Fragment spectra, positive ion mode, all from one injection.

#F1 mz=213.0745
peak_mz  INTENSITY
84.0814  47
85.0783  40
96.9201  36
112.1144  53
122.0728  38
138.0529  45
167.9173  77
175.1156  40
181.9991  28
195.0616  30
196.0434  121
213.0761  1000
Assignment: Tentative composition C6H14KN4O2+. Another ion of the same compound would help confirm this. Retention time: 0.3 min.

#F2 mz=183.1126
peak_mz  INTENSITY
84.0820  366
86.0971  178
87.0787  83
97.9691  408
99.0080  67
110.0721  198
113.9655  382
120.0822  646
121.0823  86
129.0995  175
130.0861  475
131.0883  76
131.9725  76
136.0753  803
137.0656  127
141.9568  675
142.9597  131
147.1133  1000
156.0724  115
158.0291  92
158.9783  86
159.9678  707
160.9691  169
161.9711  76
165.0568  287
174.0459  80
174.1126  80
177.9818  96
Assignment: Tentative composition C9H15N2O2+. Another ion of the same compound would help confirm this. Retention time: 0.9 min.

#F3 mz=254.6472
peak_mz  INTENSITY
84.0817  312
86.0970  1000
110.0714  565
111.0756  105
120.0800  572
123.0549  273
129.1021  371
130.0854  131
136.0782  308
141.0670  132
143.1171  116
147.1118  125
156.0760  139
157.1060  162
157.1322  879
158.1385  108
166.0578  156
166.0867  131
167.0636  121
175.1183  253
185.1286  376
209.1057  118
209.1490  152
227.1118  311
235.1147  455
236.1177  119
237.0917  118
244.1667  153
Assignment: Unknown. Retention time: 2.0 min.

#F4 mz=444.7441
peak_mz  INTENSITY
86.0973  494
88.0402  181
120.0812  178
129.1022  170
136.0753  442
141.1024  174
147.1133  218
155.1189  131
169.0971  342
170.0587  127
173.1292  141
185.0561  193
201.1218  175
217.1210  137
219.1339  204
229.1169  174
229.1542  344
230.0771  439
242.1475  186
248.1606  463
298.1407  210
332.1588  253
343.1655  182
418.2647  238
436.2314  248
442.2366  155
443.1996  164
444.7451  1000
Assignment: Fragments with one fitting formula: 147.1133 C6H15N2O2+, 141.1024 C7H13N2O+, 129.1022 C6H13N2O+, 120.0812 C8H10N+. Commonly read as 120.0812 (phenylalanine immonium), though other structures fit. Retention time: 2.2 min.

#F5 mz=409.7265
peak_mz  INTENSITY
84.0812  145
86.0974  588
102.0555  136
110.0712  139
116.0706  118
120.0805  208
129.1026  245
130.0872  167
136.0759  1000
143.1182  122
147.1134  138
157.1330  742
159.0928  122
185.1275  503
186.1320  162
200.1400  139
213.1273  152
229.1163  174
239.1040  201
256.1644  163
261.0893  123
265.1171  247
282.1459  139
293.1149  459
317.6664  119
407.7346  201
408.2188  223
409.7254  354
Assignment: Fragments with one fitting formula: 147.1134 C6H15N2O2+, 143.1182 C7H15N2O+, 136.0759 C8H10NO+, 129.1026 C6H13N2O+, 120.0805 C8H10N+, 116.0706 C5H10NO2+, 110.0712 C5H8N3+, 102.0555 C4H8NO2+, 84.0812 C5H10N+. Commonly read as 136.0759 (tyrosine immonium), 120.0805 (phenylalanine immonium), though other structures fit. Retention time: 2.3 min.

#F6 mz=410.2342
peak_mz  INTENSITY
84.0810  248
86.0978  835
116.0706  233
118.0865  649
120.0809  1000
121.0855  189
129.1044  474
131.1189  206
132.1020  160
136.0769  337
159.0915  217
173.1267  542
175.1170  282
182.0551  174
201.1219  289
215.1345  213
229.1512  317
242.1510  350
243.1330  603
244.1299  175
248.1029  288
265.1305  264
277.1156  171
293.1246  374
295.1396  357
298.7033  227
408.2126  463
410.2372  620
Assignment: Fragments with one fitting formula: 159.0915 C10H11N2+, 132.1020 C6H14NO2+, 120.0809 C8H10N+, 118.0865 C5H12NO2+, 116.0706 C5H10NO2+, 84.0810 C5H10N+. Commonly read as 159.0915 (tryptophan immonium), 120.0809 (phenylalanine immonium), 84.0810 (lysine or pipecolate immonium), though other structures fit. Retention time: 2.9 min.

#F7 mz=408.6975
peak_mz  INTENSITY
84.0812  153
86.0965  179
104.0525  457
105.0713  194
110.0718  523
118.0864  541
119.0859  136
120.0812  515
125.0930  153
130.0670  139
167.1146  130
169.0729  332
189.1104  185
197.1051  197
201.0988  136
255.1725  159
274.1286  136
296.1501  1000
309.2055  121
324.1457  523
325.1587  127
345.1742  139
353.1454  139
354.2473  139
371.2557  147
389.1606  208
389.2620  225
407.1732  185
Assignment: Fragments with one fitting formula: 120.0812 C8H10N+, 119.0859 C9H11+, 118.0864 C5H12NO2+, 86.0965 C5H12N+, 84.0812 C5H10N+. Commonly read as 120.0812 (phenylalanine immonium), 86.0965 (leucine or isoleucine immonium), 84.0812 (lysine or pipecolate immonium), though other structures fit. Retention time: 4.0 min.

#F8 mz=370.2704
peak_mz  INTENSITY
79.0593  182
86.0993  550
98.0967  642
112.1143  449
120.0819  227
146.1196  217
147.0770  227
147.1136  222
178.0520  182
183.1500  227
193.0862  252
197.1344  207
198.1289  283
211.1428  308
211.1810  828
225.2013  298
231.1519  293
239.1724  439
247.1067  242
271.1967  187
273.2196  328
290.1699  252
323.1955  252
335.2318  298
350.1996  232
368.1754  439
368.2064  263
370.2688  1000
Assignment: Fragments with one fitting formula: 147.0770 C5H11N2O3+, 98.0967 C6H12N+. Retention time: 4.0 min.

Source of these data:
Organism or sample type: Mus musculus
Instrument: maXis
Study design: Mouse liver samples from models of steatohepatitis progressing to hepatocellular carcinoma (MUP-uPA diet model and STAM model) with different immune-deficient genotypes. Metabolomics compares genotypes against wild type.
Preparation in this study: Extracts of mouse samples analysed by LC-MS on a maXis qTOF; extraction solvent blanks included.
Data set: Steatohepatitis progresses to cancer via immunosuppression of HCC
